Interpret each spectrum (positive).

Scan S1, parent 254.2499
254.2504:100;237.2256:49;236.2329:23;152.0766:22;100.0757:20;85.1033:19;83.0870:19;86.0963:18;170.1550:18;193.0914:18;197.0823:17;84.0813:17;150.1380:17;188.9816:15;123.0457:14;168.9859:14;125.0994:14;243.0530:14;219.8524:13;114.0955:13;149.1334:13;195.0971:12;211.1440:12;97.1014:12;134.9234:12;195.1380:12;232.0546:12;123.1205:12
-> Losses from the precursor: NH3 to 237.2256. RT 560 s.

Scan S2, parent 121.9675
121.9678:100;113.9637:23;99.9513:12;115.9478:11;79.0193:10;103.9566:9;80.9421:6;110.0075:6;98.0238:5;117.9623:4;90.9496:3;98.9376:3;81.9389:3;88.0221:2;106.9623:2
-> Likely inorganic or metal-containing ion. RT 561 s.

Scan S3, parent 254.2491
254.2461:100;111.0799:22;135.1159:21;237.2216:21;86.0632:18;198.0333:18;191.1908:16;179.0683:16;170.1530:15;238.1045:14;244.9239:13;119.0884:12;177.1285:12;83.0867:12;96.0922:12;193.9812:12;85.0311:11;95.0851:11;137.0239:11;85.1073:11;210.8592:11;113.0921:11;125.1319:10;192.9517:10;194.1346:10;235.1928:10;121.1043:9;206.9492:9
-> Unassigned. RT 561 s.

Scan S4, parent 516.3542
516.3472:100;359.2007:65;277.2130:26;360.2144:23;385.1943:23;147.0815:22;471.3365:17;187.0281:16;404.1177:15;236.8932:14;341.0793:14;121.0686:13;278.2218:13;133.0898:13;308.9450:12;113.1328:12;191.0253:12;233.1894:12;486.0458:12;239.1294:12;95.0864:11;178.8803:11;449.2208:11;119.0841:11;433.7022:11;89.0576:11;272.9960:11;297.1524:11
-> Losses from the precursor: CH3NO to 471.3365. RT 561 s.

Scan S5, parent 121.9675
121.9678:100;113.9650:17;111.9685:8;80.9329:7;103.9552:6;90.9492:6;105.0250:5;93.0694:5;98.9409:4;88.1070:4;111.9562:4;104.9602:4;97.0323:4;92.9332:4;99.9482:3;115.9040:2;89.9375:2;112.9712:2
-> Likely inorganic or metal-containing ion. RT 563 s.

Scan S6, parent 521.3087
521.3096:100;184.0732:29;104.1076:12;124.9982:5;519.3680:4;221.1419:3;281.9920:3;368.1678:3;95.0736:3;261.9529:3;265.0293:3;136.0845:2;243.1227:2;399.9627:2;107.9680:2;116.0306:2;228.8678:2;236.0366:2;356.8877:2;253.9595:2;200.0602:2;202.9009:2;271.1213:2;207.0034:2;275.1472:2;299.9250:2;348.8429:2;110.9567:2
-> No confident match or formula. RT 563 s.

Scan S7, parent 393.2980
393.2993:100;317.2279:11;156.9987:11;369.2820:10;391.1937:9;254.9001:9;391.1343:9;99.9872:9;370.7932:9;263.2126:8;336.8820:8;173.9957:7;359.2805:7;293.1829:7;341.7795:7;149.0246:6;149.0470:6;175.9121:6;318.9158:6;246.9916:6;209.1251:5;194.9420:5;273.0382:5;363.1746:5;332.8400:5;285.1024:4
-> Best ion formula, uncertain: C22H42NaO4+. Another ion of the same compound would help confirm this. RT 564 s.

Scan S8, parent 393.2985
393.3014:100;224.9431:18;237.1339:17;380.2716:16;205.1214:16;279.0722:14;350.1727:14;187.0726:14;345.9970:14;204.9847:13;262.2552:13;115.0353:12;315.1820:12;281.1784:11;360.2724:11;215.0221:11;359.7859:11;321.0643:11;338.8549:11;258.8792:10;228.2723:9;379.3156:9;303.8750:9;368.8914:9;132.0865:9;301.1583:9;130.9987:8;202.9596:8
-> Best ion formula, uncertain: C22H42NaO4+. Another ion of the same compound would help confirm this. Some main peaks are unassigned, so the spectrum may be mixed. RT 567 s.

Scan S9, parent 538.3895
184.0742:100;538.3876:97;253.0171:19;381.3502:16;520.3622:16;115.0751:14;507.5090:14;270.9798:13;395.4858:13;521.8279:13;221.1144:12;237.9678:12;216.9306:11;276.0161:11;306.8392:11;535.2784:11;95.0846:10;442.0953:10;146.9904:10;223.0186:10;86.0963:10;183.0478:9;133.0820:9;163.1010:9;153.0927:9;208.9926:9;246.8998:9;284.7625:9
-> The ion is C27H57NO7P+. This scan alone may not settle the call. RT 569 s.

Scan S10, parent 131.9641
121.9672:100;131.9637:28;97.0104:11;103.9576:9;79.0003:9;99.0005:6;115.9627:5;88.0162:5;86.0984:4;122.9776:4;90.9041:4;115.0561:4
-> Likely inorganic or metal-containing ion. RT 570 s.

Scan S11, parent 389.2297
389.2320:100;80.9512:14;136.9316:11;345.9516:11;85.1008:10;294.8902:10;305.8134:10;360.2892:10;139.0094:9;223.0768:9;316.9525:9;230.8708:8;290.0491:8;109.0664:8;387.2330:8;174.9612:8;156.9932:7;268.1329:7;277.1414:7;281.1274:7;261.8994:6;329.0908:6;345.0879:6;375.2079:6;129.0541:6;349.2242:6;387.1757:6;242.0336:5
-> No annotation. RT 570 s.

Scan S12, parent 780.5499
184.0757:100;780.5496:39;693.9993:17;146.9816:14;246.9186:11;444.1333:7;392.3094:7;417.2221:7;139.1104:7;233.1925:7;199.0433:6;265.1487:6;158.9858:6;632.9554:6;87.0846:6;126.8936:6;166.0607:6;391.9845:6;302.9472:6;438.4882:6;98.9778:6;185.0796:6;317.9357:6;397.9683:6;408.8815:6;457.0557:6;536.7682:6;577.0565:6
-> The ion is C42H80NNaO8P+. Another ion of the same compound would help confirm this. RT 571 s.

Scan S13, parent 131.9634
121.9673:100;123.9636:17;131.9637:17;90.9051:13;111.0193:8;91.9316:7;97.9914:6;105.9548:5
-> Likely inorganic or metal-containing ion. RT 571 s.

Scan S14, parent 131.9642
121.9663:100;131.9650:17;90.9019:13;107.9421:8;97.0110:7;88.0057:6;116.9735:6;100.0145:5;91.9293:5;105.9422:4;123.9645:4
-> Likely inorganic or metal-containing ion. RT 572 s.

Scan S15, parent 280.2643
280.2651:100 C18H34NO+ precursor;263.2374:75 C18H31O+ (NH3 lost);245.2274:36 C18H29+ (H2O + NH3 lost);109.1025:29 C8H13+;264.2427:17;123.1176:17 C9H15+;83.0870:15 C6H11+;135.1177:13 C10H15+;165.1675:12;81.0723:12;95.0889:12;163.1495:12 C12H19+;114.0924:11 C6H12NO+;121.1016:11 C9H13+;156.1402:10 C9H18NO+;189.1659:10;97.1022:10 C7H13+;125.0977:10 C8H13O+;246.2325:9;142.1260:8;133.1010:8;149.1346:8;198.1860:7 C12H24NO+ (C6H10 lost);170.1537:7;128.1099:7;86.0634:6;107.0882:6;111.1190:6
-> Tentatively the lipid FA 18:2 amide (C18H33NO, [M+H]+). RT 576 s.

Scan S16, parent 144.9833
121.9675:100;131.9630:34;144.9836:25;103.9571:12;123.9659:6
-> Best ion formula, uncertain: C5H2N2NaS+. This spectrum alone may not be enough to confirm it. Some main peaks are unassigned, so the spectrum may be mixed. RT 577 s.

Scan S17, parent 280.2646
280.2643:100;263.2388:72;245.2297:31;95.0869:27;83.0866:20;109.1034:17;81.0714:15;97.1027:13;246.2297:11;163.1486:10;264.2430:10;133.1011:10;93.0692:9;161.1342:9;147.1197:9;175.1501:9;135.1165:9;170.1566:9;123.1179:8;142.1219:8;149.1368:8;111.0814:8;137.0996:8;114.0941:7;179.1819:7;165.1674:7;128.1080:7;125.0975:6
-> Best ion formula, uncertain: C18H34NO+. RT 578 s.

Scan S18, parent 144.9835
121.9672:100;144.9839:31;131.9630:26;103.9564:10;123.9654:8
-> Best ion formula, uncertain: C5H2N2NaS+. This spectrum alone may not be enough to confirm it. Some main peaks are unassigned, so the spectrum may be mixed. RT 578 s.

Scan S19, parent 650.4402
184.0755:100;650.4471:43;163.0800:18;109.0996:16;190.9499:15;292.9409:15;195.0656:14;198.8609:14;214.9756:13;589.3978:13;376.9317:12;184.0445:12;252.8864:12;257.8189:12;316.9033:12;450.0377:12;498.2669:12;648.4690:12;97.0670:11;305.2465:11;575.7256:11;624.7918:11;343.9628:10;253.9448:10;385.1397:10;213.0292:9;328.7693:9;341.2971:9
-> Probably PC 25:1;O, C33H64NO9P, as [M+H]+. RT 579 s.

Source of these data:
Species: Mus musculus
Mass spectrometer: maXis 4G
Run details: setting: germ-free; extract: methanol; dose: 10x dilution; material: portal vein blood plasma
Study: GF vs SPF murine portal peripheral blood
